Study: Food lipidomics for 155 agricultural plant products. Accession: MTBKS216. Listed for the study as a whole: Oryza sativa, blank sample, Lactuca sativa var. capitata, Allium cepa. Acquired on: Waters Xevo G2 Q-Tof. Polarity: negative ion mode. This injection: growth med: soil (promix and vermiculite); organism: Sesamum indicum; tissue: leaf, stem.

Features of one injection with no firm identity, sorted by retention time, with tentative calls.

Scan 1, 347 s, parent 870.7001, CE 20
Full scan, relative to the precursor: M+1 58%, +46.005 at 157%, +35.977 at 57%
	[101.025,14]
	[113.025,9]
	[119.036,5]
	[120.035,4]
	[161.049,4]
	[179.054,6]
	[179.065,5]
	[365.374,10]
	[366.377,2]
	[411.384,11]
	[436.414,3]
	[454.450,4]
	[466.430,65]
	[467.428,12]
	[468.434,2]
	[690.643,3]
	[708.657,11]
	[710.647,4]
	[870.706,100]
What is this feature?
A weak lead: HexCer 44:1;O4, C50H97NO10, [M-H]-.
Fragment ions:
101.025: C4H5O3-
113.025: C5H5O3-
119.036: C4H7O4-
411.384: C26H51O3-
436.414: C28H54NO2-
466.430: C29H56NO3-
467.428: C33H55O-
690.643: C44H84NO4-
708.657: C44H86NO5-
710.647: C47H84NO3-
870.706: C50H96NO10- (precursor)

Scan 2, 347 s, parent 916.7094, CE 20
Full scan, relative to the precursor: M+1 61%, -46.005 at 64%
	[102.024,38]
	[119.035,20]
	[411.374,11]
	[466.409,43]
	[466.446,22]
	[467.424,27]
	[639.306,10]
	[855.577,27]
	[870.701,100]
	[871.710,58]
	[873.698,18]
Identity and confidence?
Tentative composition C51H98NO12-.
Fragment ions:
119.035: C4H7O4-
466.409: C32H52NO-
466.446: C33H56N-
467.424: C33H55O-
870.701: C50H96NO10- (CH2O2 lost)
873.698: C50H97O11- (HNCO lost)

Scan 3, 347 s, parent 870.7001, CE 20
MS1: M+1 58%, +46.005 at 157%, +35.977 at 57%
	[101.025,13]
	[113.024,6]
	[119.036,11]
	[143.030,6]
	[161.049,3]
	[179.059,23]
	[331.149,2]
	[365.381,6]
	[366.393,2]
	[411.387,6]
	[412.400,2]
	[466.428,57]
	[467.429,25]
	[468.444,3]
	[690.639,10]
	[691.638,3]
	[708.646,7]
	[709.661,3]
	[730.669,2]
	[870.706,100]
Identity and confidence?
A weak lead: HexCer 44:1;O4, C50H97NO10, [M-H]-.
Fragment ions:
101.025: C4H5O3-
113.024: C5H5O3-
119.036: C4H7O4-
365.381: C25H49O-
411.387: C26H51O3-
466.428: C29H56NO3-
468.444: C29H58NO3-
690.639: C44H84NO4-
691.638: C48H83O2-
730.669: C47H88NO4-
870.706: C50H96NO10- (precursor)

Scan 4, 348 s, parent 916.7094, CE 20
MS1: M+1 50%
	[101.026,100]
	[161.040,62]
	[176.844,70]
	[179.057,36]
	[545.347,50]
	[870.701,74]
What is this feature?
Tentative composition C51H98NO12-.
Fragment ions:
101.026: C4H5O3-
179.057: C6H11O6-
870.701: C50H96NO10- (CH2O2 lost)

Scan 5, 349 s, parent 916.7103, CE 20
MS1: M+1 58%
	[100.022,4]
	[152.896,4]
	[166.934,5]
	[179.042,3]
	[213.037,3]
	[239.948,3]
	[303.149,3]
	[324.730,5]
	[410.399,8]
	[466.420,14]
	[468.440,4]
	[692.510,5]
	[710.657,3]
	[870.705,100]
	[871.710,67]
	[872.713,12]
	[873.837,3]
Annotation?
Ion formula C51H98NO12-; adduct and structure open. Class: Sphingolipids. A better scan would help confirm this.
Fragment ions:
410.399: C26H52NO2-
468.440: C29H58NO3-
870.705: C50H96NO10- (CH2O2 lost)

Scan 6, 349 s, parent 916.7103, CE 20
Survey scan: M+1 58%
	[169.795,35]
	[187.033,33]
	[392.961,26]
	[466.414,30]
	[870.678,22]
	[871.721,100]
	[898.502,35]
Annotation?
Ion formula C51H98NO12-; adduct and structure open. A better scan would help confirm this.

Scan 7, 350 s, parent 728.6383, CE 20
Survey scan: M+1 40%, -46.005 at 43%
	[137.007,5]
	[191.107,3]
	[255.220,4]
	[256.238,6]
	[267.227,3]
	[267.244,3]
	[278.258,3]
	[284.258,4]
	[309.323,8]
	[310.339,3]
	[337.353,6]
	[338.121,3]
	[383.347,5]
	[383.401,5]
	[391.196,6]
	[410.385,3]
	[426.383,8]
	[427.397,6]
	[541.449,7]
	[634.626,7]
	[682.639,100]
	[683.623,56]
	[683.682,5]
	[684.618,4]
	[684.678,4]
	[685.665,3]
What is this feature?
Tentative composition C43H86NO7-.
Fragment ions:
541.449: C32H61O6-
682.639: C42H84NO5- (CH2O2 lost)
683.623: C42H83O6- (CH3NO lost)

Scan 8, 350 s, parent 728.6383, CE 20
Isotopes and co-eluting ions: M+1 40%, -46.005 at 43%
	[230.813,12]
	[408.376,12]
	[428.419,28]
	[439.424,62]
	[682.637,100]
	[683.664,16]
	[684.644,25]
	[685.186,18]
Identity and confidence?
Ion formula C43H86NO7-; adduct and structure open. A better scan would help confirm this.

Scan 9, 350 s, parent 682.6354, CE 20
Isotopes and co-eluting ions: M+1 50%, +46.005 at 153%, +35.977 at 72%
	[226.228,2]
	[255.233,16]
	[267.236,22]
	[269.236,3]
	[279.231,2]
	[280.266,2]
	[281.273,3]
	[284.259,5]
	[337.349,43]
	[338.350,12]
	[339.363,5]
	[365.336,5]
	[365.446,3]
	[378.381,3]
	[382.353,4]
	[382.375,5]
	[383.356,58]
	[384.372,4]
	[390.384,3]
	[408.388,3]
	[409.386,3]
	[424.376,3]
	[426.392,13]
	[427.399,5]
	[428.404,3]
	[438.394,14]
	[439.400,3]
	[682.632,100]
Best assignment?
A weak lead: Cer 42:0;O4, C42H85NO5, [M-H]-.
Fragment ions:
255.233: C16H31O2-
267.236: C17H31O2-
284.259: C17H34NO2-
337.349: C23H45O-
339.363: C23H47O-
383.356: C24H47O3-
408.388: C26H50NO2-
426.392: C26H52NO3-
438.394: C27H52NO3-
682.632: C42H84NO5- (precursor)

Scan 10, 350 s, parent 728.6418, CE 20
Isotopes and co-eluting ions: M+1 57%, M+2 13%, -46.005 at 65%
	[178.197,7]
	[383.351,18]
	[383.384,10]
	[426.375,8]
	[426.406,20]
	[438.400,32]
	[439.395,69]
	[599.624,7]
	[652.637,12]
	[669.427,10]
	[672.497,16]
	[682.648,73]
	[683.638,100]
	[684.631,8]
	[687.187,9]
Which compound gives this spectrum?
Tentative composition C43H86NO7-.

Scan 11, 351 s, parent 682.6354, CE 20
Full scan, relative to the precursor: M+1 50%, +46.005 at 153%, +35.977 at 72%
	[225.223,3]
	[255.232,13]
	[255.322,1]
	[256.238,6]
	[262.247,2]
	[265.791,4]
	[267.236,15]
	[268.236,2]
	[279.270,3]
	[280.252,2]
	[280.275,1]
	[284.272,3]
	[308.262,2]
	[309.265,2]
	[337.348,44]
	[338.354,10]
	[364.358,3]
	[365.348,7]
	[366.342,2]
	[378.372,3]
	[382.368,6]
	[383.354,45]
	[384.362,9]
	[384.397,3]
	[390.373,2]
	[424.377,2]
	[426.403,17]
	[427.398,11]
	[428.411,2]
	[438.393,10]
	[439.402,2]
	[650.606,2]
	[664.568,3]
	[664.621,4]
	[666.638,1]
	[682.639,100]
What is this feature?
A weak lead: Cer 42:0;O4, C42H85NO5, [M-H]-.
Fragment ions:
225.223: C15H29O-
255.232: C16H31O2-
279.270: C19H35O-
308.262: C19H34NO2-
337.348: C23H45O-
364.358: C24H46NO-
366.342: C23H44NO2-
378.372: C25H48NO-
382.368: C24H48NO2-
383.354: C24H47O3-
424.377: C26H50NO3-
438.393: C27H52NO3-
650.606: C41H80NO4- (CH4O lost)
664.621: C42H82NO4- (H2O lost)
682.639: C42H84NO5- (precursor)

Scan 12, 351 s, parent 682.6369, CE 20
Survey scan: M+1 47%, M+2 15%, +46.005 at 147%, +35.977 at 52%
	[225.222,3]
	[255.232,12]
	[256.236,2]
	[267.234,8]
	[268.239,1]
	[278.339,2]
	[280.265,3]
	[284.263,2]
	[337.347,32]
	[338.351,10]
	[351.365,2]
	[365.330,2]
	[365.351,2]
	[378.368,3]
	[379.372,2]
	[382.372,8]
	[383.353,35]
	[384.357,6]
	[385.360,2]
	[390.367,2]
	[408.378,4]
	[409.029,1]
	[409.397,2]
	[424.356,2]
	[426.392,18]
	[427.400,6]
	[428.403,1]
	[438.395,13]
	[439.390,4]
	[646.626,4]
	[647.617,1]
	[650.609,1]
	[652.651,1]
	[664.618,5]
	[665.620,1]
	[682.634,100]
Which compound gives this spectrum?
A weak lead: Cer 42:0;O4, C42H85NO5, [M-H]-.
Fragment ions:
225.222: C15H29O-
255.232: C16H31O2-
267.234: C17H31O2-
280.265: C18H34NO-
284.263: C17H34NO2-
337.347: C23H45O-
351.365: C24H47O-
382.372: C24H48NO2-
383.353: C24H47O3-
438.395: C27H52NO3-
682.634: C42H84NO5- (precursor)

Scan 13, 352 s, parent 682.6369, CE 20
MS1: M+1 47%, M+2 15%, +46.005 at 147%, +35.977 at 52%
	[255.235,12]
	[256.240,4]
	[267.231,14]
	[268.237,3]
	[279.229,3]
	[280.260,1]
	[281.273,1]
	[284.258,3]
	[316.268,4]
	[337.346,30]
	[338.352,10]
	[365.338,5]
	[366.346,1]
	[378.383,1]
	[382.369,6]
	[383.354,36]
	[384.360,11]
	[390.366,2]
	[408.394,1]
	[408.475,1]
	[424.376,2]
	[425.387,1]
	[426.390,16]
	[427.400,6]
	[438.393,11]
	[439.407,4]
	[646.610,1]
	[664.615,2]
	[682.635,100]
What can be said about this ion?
A weak lead: Cer 42:0;O4, C42H85NO5, [M-H]-.
Fragment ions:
255.235: C16H31O2-
267.231: C17H31O2-
284.258: C17H34NO2-
316.268: C21H34NO-
337.346: C23H45O-
382.369: C24H48NO2-
383.354: C24H47O3-
438.393: C27H52NO3-
682.635: C42H84NO5- (precursor)

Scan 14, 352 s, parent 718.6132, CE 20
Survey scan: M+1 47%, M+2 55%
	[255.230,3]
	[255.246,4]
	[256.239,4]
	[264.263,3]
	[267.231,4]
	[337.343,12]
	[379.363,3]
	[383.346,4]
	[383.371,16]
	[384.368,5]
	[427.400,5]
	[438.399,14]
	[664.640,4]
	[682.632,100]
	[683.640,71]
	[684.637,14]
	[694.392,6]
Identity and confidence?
A weak lead: Cer 42:0;O4, C42H85NO5, [M+Cl]-. This ion alone may not settle the call.
Fragment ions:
383.346: C25H48Cl-
383.371: C28H47-
682.632: C42H84NO5- (HCl lost)

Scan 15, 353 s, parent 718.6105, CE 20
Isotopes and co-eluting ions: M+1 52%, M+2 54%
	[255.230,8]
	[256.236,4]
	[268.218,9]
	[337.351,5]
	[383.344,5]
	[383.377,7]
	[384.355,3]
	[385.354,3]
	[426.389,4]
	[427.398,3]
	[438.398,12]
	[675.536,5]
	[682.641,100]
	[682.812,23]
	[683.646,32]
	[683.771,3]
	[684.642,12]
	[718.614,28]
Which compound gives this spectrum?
A weak lead: Cer 42:0;O4, C42H85NO5, [M+Cl]-. This ion alone may not settle the call.
Fragment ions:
337.351: C23H45O-
383.344: C25H48Cl-
426.389: C27H53ClN-
682.641: C42H84NO5- (HCl lost)
718.614: C42H85ClNO5- (precursor)

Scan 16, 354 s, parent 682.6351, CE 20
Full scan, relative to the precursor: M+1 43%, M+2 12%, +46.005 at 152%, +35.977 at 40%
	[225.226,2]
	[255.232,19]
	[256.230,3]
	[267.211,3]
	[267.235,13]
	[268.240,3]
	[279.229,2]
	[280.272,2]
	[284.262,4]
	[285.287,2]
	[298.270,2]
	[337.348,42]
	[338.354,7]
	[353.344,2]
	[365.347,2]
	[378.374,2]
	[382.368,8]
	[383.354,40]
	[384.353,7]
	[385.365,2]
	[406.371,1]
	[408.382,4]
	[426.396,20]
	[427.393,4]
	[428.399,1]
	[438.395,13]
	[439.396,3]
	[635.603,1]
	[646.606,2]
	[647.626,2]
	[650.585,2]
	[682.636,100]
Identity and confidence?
A weak lead: Cer 42:0;O4, C42H85NO5, [M-H]-.
Fragment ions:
255.232: C16H31O2-
256.230: C15H30NO2-
267.211: C20H27-
267.235: C17H31O2-
284.262: C17H34NO2-
337.348: C23H45O-
353.344: C23H45O2-
378.374: C25H48NO-
382.368: C24H48NO2-
383.354: C24H47O3-
408.382: C26H50NO2-
426.396: C26H52NO3-
438.395: C27H52NO3-
682.636: C42H84NO5- (precursor)
